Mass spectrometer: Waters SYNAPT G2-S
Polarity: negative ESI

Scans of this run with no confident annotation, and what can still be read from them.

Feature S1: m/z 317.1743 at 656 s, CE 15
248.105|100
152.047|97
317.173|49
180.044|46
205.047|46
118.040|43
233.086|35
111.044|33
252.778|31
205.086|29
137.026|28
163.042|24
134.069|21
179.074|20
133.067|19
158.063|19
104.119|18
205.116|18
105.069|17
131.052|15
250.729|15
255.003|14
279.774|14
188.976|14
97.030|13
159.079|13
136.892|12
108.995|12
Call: Ion formula C19H25O4-; adduct and structure open. A better scan would help confirm this. Much of the strong signal is not assigned to this ion.

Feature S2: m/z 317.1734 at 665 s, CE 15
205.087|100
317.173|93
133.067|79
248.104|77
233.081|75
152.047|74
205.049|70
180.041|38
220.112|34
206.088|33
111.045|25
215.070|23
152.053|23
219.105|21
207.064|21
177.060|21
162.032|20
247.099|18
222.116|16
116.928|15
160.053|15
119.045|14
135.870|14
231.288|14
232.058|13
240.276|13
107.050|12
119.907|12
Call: Likely Cohulupone, CC(C)=CCC1(CC=C(C)C)C(=O)C(=O)C(C(=O)C(C)C)C1=O (C19H26O4, [M-H]-). Confidence 0.71.
Ranked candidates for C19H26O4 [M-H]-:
- Cohulupone, CC(C)=CCC1(CC=C(C)C)C(=O)C(=O)C(C(=O)C(C)C)C1=O 0.71
- something else 0.29
Peak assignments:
- m/z 107.050 C7H7O-
- m/z 111.045 C6H7O2-
- m/z 133.067 C9H9O-
- m/z 205.087 C12H13O3-
- m/z 215.070 C13H11O3-
- m/z 219.105 C13H15O3-
- m/z 233.081 C13H13O4-
- m/z 247.099 C14H15O4- (*C1(CC=C(C)C)C(=O)C(=O)C(C(=O)C(C)C)C1=O)
- m/z 317.173 C19H25O4- (precursor)

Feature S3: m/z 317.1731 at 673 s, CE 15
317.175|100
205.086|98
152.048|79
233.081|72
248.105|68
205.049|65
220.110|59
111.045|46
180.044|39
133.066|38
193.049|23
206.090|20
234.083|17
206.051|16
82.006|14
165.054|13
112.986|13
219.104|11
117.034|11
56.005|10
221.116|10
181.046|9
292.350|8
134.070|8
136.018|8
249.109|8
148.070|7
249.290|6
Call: Likely Cohulupone, CC(C)=CCC1(CC=C(C)C)C(=O)C(=O)C(C(=O)C(C)C)C1=O (C19H26O4, [M-H]-). Confidence 0.74.
Ranked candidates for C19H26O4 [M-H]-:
- Cohulupone, CC(C)=CCC1(CC=C(C)C)C(=O)C(=O)C(C(=O)C(C)C)C1=O 0.74
- something else 0.26
Peak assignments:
- m/z 111.045 C6H7O2-
- m/z 117.034 C8H5O-
- m/z 133.066 C9H9O-
- m/z 193.049 C10H9O4-
- m/z 205.049 C11H9O4-
- m/z 205.086 C12H13O3-
- m/z 219.104 C13H15O3-
- m/z 233.081 C13H13O4-
- m/z 317.175 C19H25O4- (precursor)

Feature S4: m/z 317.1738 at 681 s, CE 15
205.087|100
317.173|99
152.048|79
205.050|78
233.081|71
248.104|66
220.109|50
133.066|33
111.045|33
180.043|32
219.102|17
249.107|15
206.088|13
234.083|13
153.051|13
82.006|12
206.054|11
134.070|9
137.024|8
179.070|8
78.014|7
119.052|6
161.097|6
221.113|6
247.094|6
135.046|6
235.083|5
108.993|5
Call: Likely Cohulupone, CC(C)=CCC1(CC=C(C)C)C(=O)C(=O)C(C(=O)C(C)C)C1=O (C19H26O4, [M-H]-). Confidence 0.75.
Ranked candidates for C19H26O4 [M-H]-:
- Cohulupone, CC(C)=CCC1(CC=C(C)C)C(=O)C(=O)C(C(=O)C(C)C)C1=O 0.75
- something else 0.25
Peak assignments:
- m/z 111.045 C6H7O2-
- m/z 133.066 C9H9O-
- m/z 135.046 C8H7O2-
- m/z 137.024 C7H5O3-
- m/z 161.097 C11H13O-
- m/z 179.070 C10H11O3-
- m/z 205.050 C11H9O4-
- m/z 205.087 C12H13O3-
- m/z 219.102 C13H15O3-
- m/z 233.081 C13H13O4-
- m/z 317.173 C19H25O4- (precursor)

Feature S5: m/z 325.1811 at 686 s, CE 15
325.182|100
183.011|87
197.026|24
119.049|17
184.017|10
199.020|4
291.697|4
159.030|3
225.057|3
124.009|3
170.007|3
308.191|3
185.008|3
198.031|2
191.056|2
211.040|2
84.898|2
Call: Formula: undetermined. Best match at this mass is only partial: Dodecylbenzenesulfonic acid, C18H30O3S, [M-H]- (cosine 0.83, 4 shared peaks).

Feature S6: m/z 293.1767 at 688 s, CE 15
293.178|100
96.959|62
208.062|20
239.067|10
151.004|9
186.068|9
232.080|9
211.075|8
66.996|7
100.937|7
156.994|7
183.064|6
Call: Ion formula C14H29O4S-; adduct and structure open. A better scan would help confirm this.

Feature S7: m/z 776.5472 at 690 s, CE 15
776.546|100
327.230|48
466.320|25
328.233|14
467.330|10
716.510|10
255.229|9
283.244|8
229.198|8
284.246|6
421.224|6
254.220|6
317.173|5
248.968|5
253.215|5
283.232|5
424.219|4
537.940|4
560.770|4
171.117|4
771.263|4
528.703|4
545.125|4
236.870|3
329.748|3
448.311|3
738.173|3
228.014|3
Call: Tentative composition C41H79NO10P-. This ion alone may not settle the call. Confidence 0.78.
Peak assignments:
- m/z 171.117 C13H15-
- m/z 229.198 C17H25-
- m/z 253.215 C16H29O2-
- m/z 283.244 C21H31-
- m/z 317.173 C12H30O7P-
- m/z 327.230 C15H36O5P-
- m/z 466.320 C26H44NO6-
- m/z 467.330 C27H48O4P-
- m/z 776.546 C41H79NO10P- (precursor)

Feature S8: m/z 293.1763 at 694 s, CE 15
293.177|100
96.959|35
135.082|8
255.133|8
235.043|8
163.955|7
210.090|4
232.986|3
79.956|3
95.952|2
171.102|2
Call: Likely formula C14H30O4S ([M-H]-, ion C14H29O4S-). A better scan would help confirm this. Confidence 0.85.
Ranked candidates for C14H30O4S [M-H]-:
- sodium-tetradecyl-sulfate, CCCCC(CC)CCC(CC(C)C)OS(=O)(=O)O 0.06
- Myristyl sulfate, CCCCCCCCCCCCCCOS(=O)(=O)O 0.05
- something else 0.89
Peak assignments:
- m/z 96.959 HO4S-
- m/z 135.082 C9H11O-
- m/z 171.102 C9H15O3-
- m/z 293.177 C14H29O4S- (precursor)
